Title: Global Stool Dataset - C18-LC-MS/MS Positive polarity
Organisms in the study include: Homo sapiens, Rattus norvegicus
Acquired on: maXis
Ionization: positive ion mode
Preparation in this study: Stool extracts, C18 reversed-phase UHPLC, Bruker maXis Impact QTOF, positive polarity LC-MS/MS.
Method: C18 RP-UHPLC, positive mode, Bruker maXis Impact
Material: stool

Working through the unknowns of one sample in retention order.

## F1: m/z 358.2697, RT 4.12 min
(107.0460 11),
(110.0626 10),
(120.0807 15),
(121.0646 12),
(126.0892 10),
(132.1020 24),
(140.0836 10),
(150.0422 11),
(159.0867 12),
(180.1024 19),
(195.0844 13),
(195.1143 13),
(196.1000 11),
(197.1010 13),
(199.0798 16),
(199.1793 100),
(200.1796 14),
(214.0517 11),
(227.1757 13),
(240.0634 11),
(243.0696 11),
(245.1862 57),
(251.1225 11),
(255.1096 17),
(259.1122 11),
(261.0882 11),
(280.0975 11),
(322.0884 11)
Best ion formula, uncertain: C18H36N3O4+. Estimated probability 0.61.
Annotated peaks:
245.1862 C12H25N2O3+
227.1757 C12H23N2O2+
199.1793 C11H23N2O+
180.1024 C10H14NO2+
132.1020 C6H14NO2+
121.0646 C8H9O+
120.0807 C8H10N+
107.0460 C2H7N2O3+
Ranked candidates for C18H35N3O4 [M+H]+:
Leu-leu-leu, CC(C)CC(N)C(=O)NC(CC(C)C)C(=O)NC(CC(C)C)C(=O)O 0.21
Ile-Ile-Ile, CCC(C)C(N)C(=O)NC(C(=O)NC(C(=O)O)C(C)CC)C(C)CC 0.08
Leu-Ile-Ile, CCC(C)C(NC(=O)C(NC(=O)C(N)CC(C)C)C(C)CC)C(=O)O 0.04
Leu-Leu-Ile, CCC(C)C(NC(=O)C(CC(C)C)NC(=O)C(N)CC(C)C)C(=O)O 0.04
Ile-Leu-Leu, CCC(C)C(N)C(=O)NC(CC(C)C)C(=O)NC(CC(C)C)C(=O)O 0.04
none of these 0.59

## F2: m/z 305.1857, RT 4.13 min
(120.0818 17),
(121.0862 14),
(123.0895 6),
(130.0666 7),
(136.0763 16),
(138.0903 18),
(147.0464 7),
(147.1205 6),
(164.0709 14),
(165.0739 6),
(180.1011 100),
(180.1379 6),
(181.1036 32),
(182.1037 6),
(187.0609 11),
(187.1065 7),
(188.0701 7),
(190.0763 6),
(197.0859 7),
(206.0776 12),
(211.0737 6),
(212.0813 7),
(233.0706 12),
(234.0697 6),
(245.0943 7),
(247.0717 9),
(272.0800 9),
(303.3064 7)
Small ions: 136.0763 C8H10NO+, 121.0862 C5H13O3+. Possible markers: 136.0763 (tyrosine immonium).

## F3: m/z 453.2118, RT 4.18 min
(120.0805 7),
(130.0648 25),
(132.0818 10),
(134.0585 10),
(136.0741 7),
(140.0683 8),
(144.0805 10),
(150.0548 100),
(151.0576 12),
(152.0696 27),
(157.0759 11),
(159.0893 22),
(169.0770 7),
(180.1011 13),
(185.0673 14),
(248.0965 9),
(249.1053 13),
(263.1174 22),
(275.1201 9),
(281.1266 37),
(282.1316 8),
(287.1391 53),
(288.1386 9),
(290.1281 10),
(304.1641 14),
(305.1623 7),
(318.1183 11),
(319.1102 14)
C24H29N4O5+; most likely C24H28N4O5 as [M+H]+. No structure assigned. Estimated probability 0.74.
Annotated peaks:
304.1641 C16H22N3O3+
290.1281 C18H16N3O+
288.1386 C20H18NO+
287.1391 C16H19N2O3+
281.1266 C17H17N2O2+
263.1174 C17H15N2O+
185.0673 C6H9N4O3+
180.1011 C10H14NO2+
157.0759 C10H9N2+
152.0696 C8H10NO2+
150.0548 C8H8NO2+
144.0805 C10H10N+
130.0648 C9H8N+
120.0805 C8H10N+

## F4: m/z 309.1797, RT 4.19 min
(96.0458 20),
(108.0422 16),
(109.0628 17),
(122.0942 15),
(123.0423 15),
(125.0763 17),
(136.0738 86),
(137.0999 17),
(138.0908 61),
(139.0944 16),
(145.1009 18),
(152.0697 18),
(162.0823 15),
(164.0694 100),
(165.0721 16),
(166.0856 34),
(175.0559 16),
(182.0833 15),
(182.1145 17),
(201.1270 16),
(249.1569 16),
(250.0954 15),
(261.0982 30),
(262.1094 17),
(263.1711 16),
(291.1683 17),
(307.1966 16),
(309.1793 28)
Best ion formula, uncertain: C16H25N2O4+.

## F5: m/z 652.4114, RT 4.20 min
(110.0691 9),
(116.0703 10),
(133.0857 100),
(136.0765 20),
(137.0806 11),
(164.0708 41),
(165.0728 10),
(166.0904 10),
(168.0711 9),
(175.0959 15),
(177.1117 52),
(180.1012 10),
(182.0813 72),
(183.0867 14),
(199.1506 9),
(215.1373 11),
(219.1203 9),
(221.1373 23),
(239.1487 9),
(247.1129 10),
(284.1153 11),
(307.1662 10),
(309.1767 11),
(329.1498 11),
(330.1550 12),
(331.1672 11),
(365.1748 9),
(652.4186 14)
Best ion formula, uncertain: C28H62NO15+. Likely class: Organooxygen compounds. Estimated probability 0.75.
Annotated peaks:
331.1672 C23H23O2+
330.1550 C15H24NO7+
307.1662 C21H23O2+
247.1129 C18H15O+
239.1487 C10H23O6+
221.1373 C10H21O5+
219.1203 C10H19O5+
182.0813 C9H12NO3+
180.1012 C10H14NO2+
177.1117 C8H17O4+
175.0959 C8H15O4+
164.0708 C9H10NO2+
137.0806 C5H13O4+
133.0857 C6H13O3+

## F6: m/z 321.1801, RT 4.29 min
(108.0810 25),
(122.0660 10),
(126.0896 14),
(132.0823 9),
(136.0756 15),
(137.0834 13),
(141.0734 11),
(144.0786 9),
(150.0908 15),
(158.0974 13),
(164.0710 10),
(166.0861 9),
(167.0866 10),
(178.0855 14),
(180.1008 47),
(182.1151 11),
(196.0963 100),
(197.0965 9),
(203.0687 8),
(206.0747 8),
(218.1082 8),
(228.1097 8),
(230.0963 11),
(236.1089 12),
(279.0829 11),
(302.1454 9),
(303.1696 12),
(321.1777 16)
Best ion formula, uncertain: C17H25N2O4+. The call may need more than this one scan. Estimated probability 0.70.
Annotated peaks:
321.1777 C17H25N2O4+ (precursor)
303.1696 C17H23N2O3+
203.0687 C12H11O3+
197.0965 C14H13O+
196.0963 C10H14NO3+
180.1008 C10H14NO2+
178.0855 C10H12NO2+
166.0861 C9H12NO2+
164.0710 C9H10NO2+
150.0908 C9H12NO+
136.0756 C8H10NO+
108.0810 C7H10N+

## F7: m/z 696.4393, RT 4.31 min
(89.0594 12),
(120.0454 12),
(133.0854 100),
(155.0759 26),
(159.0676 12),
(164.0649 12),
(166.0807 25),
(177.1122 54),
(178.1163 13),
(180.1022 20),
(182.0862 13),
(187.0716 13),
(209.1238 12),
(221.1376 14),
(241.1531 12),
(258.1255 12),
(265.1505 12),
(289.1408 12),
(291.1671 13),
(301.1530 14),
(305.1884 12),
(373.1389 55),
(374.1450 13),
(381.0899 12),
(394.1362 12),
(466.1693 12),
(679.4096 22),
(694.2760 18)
[M+NH4]+ of C30H62O16, probably HO-PEG15-OH, OCCOCCOCCOCCOCCOCCOCCOCCOCCOCCOCCOCCOCCOCCOCCO. This scan alone may not settle the call. Estimated probability 0.82.
Annotated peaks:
679.4096 C30H63O16+
305.1884 C22H25O+
289.1408 C17H21O4+
258.1255 C19H16N+
221.1376 C10H21O5+ from *CCOCCOCCOCCOCCO
180.1022 C10H14NO2+
177.1122 C8H17O4+ from *CCOCCOCCOCCO
133.0854 C6H13O3+ from *CCOCCOCCO
89.0594 C4H9O2+ from *CCOCCO
Ranked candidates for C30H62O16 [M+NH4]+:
HO-PEG15-OH, OCCOCCOCCOCCOCCOCCOCCOCCOCCOCCOCCOCCOCCOCCOCCO 0.82
none of these 0.18

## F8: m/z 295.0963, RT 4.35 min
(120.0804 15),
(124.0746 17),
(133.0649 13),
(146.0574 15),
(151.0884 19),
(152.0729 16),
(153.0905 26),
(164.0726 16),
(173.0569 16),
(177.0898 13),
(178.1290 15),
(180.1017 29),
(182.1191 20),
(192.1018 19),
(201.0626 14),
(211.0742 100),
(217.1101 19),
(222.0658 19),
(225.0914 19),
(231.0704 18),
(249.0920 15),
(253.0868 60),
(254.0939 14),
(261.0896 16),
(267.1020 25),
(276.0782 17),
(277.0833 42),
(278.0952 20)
Neutral losses: CO to 267.1020. Small ions: 120.0804 C8H10N+. Possible markers: 120.0804 (phenylalanine immonium).

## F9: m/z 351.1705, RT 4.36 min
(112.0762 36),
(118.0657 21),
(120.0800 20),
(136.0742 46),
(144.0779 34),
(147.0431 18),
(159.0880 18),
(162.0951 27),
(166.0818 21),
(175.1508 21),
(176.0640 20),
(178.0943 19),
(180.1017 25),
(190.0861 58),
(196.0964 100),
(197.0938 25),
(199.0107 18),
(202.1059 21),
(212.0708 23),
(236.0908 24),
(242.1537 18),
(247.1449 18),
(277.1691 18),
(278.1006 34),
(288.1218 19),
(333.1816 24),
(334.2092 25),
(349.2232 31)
Best ion formula, uncertain: C21H23N2O3+. Estimated probability 0.68.
Annotated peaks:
277.1691 C19H21N2+
247.1449 C14H19N2O2+
242.1537 C16H20NO+
212.0708 C13H10NO2+
196.0964 C10H14NO3+
190.0861 C11H12NO2+
180.1017 C10H14NO2+
147.0431 C9H7O2+
136.0742 C8H10NO+
120.0800 C8H10N+
118.0657 C8H8N+
112.0762 C6H10NO+

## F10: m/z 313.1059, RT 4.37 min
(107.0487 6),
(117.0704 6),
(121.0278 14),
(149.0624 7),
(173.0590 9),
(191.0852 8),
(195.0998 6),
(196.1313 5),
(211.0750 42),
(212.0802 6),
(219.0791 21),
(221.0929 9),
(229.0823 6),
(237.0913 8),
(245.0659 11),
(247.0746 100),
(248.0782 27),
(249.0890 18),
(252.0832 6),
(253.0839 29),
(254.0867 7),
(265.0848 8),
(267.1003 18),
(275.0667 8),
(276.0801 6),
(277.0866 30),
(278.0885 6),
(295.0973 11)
C18H17O5+; most likely C18H16O5 as [M+H]+. No structure assigned. Estimated probability 0.74.
Annotated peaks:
295.0973 C18H15O4+
277.0866 C18H13O3+
267.1003 C17H15O3+
265.0848 C17H13O3+
253.0839 C16H13O3+
249.0890 C17H13O2+
247.0746 C17H11O2+
237.0913 C16H13O2+
219.0791 C16H11O+
211.0750 C14H11O2+
191.0852 C15H11+
173.0590 C11H9O2+
121.0278 C7H5O2+
117.0704 C9H9+
107.0487 C7H7O+

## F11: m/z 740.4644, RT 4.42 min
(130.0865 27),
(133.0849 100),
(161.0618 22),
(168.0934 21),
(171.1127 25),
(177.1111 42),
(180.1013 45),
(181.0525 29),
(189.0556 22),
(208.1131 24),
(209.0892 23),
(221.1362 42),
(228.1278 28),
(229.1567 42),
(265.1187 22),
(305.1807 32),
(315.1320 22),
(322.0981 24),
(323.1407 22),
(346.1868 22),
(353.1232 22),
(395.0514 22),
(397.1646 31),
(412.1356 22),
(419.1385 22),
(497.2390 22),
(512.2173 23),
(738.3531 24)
Best ion formula, uncertain: C32H70NO17+. This scan alone may not settle the call. Estimated probability 0.73.
Annotated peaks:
512.2173 C17H38NO16+
397.1646 C23H25O6+
353.1232 C17H21O8+
346.1868 C16H28NO7+
323.1407 C24H19O+
322.0981 C8H20NO12+
229.1567 C16H21O+
221.1362 C10H21O5+
208.1131 C15H14N+
180.1013 C10H14NO2+
177.1111 C8H17O4+
133.0849 C6H13O3+

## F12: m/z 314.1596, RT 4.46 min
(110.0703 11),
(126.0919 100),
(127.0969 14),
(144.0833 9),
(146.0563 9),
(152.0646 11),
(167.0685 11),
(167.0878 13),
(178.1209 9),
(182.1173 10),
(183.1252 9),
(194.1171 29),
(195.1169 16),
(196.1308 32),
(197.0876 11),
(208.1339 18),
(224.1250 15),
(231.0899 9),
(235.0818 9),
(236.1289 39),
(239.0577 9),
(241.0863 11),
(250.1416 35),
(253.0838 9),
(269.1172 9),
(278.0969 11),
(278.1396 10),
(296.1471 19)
Best ion formula, uncertain: C15H24NO6+. Estimated probability 0.61.
Annotated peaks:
296.1471 C15H22NO5+
278.1396 C15H20NO4+
250.1416 C14H20NO3+
236.1289 C13H18NO3+
208.1339 C12H18NO2+
194.1171 C11H16NO2+
182.1173 C10H16NO2+
178.1209 C11H16NO+
167.0685 C9H11O3+
126.0919 C7H12NO+
Ranked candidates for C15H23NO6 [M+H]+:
COC(=O)c1ccc(OCC(O)CN(CCO)CCO)cc1 0.14
none of these 0.86

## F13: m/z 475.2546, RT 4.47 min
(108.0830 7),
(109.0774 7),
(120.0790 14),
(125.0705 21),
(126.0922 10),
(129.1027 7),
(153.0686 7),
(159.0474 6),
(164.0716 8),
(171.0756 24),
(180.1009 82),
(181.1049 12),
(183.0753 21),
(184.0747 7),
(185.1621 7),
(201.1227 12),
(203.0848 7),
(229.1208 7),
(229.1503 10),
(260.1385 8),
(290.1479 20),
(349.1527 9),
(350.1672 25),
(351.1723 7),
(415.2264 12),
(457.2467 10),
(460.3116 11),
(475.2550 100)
Small ions: 129.1027 C6H13N2O+, 126.0922 C7H12NO+.

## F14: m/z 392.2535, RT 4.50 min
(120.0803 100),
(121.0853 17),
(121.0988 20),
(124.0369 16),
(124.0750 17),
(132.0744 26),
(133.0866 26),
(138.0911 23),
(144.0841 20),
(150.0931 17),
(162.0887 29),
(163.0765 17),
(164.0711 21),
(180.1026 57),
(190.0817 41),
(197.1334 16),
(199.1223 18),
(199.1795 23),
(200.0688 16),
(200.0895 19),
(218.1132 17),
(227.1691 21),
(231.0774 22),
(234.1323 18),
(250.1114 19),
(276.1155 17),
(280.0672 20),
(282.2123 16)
Best ion formula, uncertain: C21H34N3O4+.

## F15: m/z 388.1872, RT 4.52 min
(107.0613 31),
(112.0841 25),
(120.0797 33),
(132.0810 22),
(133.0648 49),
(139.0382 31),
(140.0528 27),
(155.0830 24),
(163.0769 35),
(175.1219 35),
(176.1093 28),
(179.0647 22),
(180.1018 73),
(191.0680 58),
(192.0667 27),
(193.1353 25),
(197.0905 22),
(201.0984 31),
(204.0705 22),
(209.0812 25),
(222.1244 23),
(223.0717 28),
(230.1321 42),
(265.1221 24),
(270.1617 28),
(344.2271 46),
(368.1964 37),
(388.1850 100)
C20H26N3O5+; most likely C20H25N3O5 as [M+H]+. No structure assigned. This scan alone may not settle the call. Estimated probability 0.77.
Annotated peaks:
388.1850 C20H26N3O5+ (precursor)
265.1221 C18H17O2+
223.0717 C10H11N2O4+
209.0812 C11H13O4+
197.0905 C9H13N2O3+
180.1018 C10H14NO2+
179.0647 C5H11N2O5+
175.1219 C11H15N2+
139.0382 C7H7O3+
133.0648 C9H9O+
132.0810 C9H10N+
120.0797 C8H10N+
107.0613 C6H7N2+

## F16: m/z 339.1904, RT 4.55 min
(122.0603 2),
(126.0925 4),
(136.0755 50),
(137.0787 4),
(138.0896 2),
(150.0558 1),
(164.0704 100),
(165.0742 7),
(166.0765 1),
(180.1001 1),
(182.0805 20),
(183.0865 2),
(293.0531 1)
Formula candidates: C17H27N2O5+ 0.47.

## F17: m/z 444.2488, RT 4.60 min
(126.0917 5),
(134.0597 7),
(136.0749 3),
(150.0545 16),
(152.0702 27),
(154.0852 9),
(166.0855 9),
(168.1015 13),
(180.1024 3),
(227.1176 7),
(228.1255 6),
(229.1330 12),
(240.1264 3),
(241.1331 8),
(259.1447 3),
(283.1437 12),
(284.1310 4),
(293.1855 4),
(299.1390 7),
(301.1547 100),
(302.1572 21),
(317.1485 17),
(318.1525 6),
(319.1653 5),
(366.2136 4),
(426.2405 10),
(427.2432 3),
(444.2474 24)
C24H34N3O5+; most likely C24H33N3O5 as [M+H]+. No structure assigned. Likely class: Tetrapyrroles and derivatives. Estimated probability 0.89.
Annotated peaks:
444.2474 C24H34N3O5+ (precursor)
426.2405 C24H32N3O4+
319.1653 C17H23N2O4+
317.1485 C17H21N2O4+
301.1547 C17H21N2O3+
299.1390 C17H19N2O3+
283.1437 C17H19N2O2+
241.1331 C15H17N2O+
229.1330 C14H17N2O+
227.1176 C14H15N2O+
168.1015 C9H14NO2+
166.0855 C9H12NO2+
154.0852 C8H12NO2+
152.0702 C8H10NO2+
150.0545 C8H8NO2+
134.0597 C8H8NO+
126.0917 C7H12NO+

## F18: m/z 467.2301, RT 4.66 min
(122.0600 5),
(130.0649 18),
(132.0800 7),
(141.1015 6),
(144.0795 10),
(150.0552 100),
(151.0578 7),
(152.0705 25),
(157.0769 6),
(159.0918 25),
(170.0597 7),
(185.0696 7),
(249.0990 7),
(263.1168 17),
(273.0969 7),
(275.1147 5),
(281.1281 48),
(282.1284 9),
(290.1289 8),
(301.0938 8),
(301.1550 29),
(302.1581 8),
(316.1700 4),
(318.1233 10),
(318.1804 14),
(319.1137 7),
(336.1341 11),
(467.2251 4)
Best ion formula, uncertain: C25H31N4O5+. Estimated probability 0.62.
Annotated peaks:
467.2251 C25H31N4O5+ (precursor)
336.1341 C19H18N3O3+
318.1804 C17H24N3O3+
318.1233 C19H16N3O2+
316.1700 C22H22NO+
301.1550 C17H21N2O3+
290.1289 C18H16N3O+
281.1281 C17H17N2O2+
273.0969 C13H13N4O3+
263.1168 C17H15N2O+
185.0696 C11H9N2O+
170.0597 C11H8NO+
159.0918 C10H11N2+
152.0705 C8H10NO2+
150.0552 C8H8NO2+
144.0795 C10H10N+
141.1015 C7H13N2O+
132.0800 C9H10N+
130.0649 C9H8N+
122.0600 C7H8NO+

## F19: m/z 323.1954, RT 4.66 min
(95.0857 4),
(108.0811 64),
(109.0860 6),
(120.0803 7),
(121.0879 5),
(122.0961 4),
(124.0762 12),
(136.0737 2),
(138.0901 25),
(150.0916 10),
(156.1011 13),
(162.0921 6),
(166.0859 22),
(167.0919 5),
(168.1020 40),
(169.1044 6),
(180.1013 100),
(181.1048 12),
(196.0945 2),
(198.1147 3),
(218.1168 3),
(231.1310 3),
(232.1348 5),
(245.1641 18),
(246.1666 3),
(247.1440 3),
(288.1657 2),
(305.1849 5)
Best ion formula, uncertain: C17H27N2O4+. Estimated probability 0.64.
Annotated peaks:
305.1849 C17H25N2O3+
245.1641 C15H21N2O+
180.1013 C10H14NO2+
168.1020 C9H14NO2+
166.0859 C9H12NO2+
162.0921 C10H12NO+
156.1011 C8H14NO2+
150.0916 C9H12NO+
138.0901 C8H12NO+
124.0762 C7H10NO+
120.0803 C8H10N+
108.0811 C7H10N+
